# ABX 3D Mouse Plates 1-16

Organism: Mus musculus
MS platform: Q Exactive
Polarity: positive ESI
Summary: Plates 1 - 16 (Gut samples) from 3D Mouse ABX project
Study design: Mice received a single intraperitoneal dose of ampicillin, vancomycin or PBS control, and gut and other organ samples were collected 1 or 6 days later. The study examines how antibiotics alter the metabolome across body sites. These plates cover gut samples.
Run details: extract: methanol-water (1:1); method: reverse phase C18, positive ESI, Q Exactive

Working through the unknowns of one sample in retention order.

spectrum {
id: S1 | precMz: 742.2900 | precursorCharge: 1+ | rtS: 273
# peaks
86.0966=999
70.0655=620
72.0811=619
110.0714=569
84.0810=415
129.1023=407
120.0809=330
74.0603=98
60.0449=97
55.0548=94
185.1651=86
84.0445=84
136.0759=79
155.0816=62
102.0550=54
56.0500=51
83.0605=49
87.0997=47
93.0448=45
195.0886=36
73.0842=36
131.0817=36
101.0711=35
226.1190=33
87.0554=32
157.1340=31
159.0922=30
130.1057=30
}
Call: By mass alone: 155.0816 C7H11N2O2+, 136.0759 C8H10NO+, 129.1023 C6H13N2O+, 120.0809 C8H10N+, 110.0714 C5H8N3+, 102.0550 C4H8NO2+, 86.0966 C5H12N+, 84.0810 C5H10N+, 84.0445 C4H6NO+, 74.0603 C3H8NO+, 72.0811 C4H10N+, 70.0655 C4H8N+, 60.0449 C2H6NO+, 56.0500 C3H6N+, 55.0548 C4H7+. Possible markers: 120.0809 (phenylalanine immonium), 110.0714 (histidine immonium), 86.0966 (leucine or isoleucine immonium). Formula: undetermined. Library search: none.

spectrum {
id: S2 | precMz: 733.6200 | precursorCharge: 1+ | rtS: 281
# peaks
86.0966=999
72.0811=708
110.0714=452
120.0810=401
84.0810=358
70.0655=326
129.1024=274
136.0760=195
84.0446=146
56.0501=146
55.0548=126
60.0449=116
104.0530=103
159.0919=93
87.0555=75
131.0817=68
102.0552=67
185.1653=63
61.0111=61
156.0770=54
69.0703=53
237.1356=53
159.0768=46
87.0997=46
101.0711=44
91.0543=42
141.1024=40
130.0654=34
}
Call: By mass alone: 159.0919 C10H11N2+, 156.0770 C6H10N3O2+, 136.0760 C8H10NO+, 131.0817 C5H11N2O2+, 129.1024 C6H13N2O+, 120.0810 C8H10N+, 110.0714 C5H8N3+, 102.0552 C4H8NO2+, 87.0555 C3H7N2O+, 86.0966 C5H12N+, 84.0810 C5H10N+, 84.0446 C4H6NO+, 72.0811 C4H10N+, 70.0655 C4H8N+, 69.0703 C5H9+, 60.0449 C2H6NO+, 56.0501 C3H6N+, 55.0548 C4H7+. Possible markers: 136.0760 (tyrosine immonium), 120.0810 (phenylalanine immonium), 110.0714 (histidine immonium). Ranked ion formulas (unconfirmed): C43H81N4O5+ (94% of fragment height). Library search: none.

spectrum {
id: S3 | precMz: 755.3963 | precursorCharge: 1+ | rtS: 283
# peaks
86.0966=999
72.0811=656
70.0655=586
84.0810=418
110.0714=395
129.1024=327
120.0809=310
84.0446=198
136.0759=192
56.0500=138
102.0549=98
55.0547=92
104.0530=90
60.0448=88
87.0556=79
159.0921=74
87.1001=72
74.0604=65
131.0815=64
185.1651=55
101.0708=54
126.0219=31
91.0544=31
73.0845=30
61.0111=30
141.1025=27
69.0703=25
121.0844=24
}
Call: By mass alone: 159.0921 C10H11N2+, 136.0759 C8H10NO+, 131.0815 C5H11N2O2+, 129.1024 C6H13N2O+, 120.0809 C8H10N+, 110.0714 C5H8N3+, 102.0549 C4H8NO2+, 101.0708 C4H9N2O+, 87.0556 C3H7N2O+, 86.0966 C5H12N+, 84.0810 C5H10N+, 84.0446 C4H6NO+, 74.0604 C3H8NO+, 72.0811 C4H10N+, 70.0655 C4H8N+, 60.0448 C2H6NO+, 56.0500 C3H6N+, 55.0547 C4H7+. Possible markers: 136.0759 (tyrosine immonium), 120.0809 (phenylalanine immonium), 110.0714 (histidine immonium). Formula: undetermined. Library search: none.
